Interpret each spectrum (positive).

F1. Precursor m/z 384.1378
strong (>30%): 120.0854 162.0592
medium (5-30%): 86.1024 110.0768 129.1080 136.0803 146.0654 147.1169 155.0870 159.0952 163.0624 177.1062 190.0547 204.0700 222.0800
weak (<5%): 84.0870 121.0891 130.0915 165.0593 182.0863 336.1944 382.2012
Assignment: Small ions: 155.0870 C12H11+. Candidate ion formulas, none certain: C20H22N3O3S+ (score 0.10, explains 81%). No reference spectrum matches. Eluted at 3.2 min.

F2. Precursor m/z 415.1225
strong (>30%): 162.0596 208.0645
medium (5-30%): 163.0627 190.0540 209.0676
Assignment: The ion at 208.0645 would be the monomer if this is a proton-bound dimer. Candidate ion formulas, none certain: C14H27N2O8S2+ (score 0.20, explains 100%). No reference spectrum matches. Eluted at 2.8 min.

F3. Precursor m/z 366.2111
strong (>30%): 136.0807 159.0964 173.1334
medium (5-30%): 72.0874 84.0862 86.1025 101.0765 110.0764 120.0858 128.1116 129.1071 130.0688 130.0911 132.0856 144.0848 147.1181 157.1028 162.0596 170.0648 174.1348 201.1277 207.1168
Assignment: Small ions: 157.1028 C12H13+, 147.1181 C11H15+. Formula: undetermined. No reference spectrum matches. Eluted at 3.2 min.

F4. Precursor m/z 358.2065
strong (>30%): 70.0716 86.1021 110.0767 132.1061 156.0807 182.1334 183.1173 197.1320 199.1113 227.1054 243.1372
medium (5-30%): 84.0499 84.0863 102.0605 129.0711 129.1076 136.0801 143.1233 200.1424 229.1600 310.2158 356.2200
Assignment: Ion formula probably C21H28NO4+. A better scan would help confirm this. Some main peaks are unassigned, so the spectrum may be mixed. Eluted at 2.9 min.

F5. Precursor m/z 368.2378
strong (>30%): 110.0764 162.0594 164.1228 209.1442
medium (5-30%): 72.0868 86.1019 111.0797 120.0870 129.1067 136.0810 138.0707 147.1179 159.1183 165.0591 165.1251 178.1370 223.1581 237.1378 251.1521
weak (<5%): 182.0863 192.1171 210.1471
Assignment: Small ions: 159.1183 C12H15+, 147.1179 C11H15+. Formula: undetermined. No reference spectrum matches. Eluted at 2.7 min.

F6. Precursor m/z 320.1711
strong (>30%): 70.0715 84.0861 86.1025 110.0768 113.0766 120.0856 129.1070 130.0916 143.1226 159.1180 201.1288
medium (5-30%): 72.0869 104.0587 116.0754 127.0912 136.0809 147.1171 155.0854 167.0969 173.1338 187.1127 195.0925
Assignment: Small ions: 173.1338 C13H17+, 159.1180 C12H15+. Formula: undetermined. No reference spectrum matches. Eluted at 3.1 min.

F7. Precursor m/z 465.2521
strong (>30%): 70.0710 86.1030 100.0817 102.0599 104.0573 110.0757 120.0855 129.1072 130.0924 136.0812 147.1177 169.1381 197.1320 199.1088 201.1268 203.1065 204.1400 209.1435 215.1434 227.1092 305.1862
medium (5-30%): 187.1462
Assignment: Small ions: 147.1177 C11H15+. Formula: undetermined. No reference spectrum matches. Eluted at 3.0 min.

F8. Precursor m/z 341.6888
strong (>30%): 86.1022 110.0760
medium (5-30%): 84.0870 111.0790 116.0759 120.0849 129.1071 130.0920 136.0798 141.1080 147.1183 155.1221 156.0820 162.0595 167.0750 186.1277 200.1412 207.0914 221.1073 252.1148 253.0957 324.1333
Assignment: Formula: undetermined. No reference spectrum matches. Eluted at 2.9 min.

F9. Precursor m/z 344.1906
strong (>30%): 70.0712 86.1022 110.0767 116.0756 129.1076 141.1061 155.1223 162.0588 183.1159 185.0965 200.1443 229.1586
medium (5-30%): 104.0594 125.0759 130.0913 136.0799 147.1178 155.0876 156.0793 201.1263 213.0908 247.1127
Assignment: Small ions: 147.1178 C11H15+. Formula: undetermined. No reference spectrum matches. Eluted at 2.8 min.

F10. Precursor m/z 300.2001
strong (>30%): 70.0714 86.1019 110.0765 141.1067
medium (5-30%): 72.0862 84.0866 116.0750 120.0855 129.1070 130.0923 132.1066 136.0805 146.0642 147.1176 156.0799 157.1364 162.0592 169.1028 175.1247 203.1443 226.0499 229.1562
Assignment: Small ions: 169.1028 C13H13+. Formula: undetermined. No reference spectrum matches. Eluted at 2.8 min.

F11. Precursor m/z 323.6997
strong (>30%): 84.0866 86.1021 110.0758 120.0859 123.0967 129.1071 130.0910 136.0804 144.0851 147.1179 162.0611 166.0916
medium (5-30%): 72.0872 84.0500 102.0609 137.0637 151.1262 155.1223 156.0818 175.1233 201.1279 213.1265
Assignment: Formula: undetermined. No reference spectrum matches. Eluted at 2.7 min.

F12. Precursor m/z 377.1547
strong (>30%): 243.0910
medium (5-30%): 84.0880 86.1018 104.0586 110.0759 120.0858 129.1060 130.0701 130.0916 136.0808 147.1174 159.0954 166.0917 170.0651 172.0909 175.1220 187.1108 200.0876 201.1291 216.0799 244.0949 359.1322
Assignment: Candidate ion formulas, none certain: C19H25N2O4S+ (score 0.23, explains 74%). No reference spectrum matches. Eluted at 3.2 min.

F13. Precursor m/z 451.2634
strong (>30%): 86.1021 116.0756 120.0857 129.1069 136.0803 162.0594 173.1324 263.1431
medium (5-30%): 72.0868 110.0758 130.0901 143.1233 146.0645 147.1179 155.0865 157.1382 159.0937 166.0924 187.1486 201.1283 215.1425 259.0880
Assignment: Small ions: 155.0865 C12H11+, 147.1179 C11H15+. Formula: undetermined. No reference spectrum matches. Eluted at 3.1 min.

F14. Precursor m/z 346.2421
strong (>30%): 187.1484 [C14H19+ loss of C7H13NO3]
medium (5-30%): 86.1021 101.0764 142.1274 143.1237 188.1514
weak (<5%): 74.0662 110.0770 120.0858 124.1172 215.1440
Assignment: Ion formula probably C21H32NO3+. A better scan would help confirm this. Confidence 0.73. Eluted at 3.3 min.

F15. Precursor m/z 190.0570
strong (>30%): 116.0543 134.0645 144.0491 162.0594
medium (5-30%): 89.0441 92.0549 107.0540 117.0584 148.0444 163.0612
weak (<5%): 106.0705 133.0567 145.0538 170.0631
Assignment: Probably not a sample metabolite as such: aluminium adduct ion, AlC10H11O2+. Confidence 0.58. Eluted at 2.8 min.

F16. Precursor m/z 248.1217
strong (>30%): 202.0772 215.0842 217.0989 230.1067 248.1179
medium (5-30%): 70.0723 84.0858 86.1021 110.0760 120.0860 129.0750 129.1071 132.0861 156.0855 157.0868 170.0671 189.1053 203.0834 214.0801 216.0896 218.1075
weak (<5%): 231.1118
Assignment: Likely metal adduct ion. Confidence 0.51. Eluted at 2.7 min.

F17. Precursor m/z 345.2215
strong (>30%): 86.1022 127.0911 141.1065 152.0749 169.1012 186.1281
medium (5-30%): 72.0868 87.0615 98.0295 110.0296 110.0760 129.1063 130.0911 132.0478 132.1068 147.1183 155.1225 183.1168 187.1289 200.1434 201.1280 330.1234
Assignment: Small ions: 147.1183 C11H15+. Formula: undetermined. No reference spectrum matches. Eluted at 3.0 min.

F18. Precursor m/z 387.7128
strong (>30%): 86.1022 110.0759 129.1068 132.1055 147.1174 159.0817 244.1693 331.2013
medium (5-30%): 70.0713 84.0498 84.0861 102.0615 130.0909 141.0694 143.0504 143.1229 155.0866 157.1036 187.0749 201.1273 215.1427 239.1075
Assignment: Small ions: 155.0866 C12H11+. Formula: undetermined. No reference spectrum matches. Eluted at 2.7 min.

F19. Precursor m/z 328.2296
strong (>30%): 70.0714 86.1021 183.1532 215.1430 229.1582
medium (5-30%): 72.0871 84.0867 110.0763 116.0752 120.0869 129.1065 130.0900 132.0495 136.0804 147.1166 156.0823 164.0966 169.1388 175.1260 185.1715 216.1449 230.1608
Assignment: Ion formula probably C21H30NO2+. The call may need more than this one scan. Some main peaks are unassigned, so the spectrum may be mixed. Eluted at 3.1 min.

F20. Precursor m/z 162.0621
strong (>30%): 89.0444 116.0545 [C5H10NS+ loss of CH2O2] 134.0646 [C5H12NOS+ loss of CO] 144.0495 [C6H10NOS+ loss of H2O] 162.0596 [precursor]
medium (5-30%): 106.0704 [C4H12NS+ loss of C2O2] 107.0548 117.0592 133.0569 145.0527
weak (<5%): 79.0599 91.0592 [C4H11S+ loss of C2HNO2] 105.0498
Assignment: Ion C6H12NO2S+, likely [M+H]+ of C6H11NO2S; structure open. Confidence 0.83. Eluted at 2.8 min.

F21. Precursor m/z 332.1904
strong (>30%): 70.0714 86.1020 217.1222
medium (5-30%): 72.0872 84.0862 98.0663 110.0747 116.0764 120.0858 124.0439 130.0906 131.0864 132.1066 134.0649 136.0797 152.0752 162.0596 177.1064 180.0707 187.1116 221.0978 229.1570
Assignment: Ion formula probably C19H26NO4+. A better scan would help confirm this. Some main peaks are unassigned, so the spectrum may be mixed. Eluted at 2.7 min.

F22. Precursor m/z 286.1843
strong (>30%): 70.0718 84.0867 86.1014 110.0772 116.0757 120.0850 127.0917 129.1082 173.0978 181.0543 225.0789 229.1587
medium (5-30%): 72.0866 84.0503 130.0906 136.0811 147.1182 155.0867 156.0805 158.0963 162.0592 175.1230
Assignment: Formula: undetermined. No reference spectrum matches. Eluted at 2.7 min.

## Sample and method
Sample origin: Mus musculus
Instrument: impact
Sample metadata: time: day 17 post-infection; latitude and longitude as deposited: 32.84 N, 117.26 W; treatment: Trypanosoma cruzi infection (CL+Luc); health: Chagas disease (infected); method: LC-MS C18 positive ESI, maXis Impact; material: feces; infection phase: post; extract: 50% methanol
Accession: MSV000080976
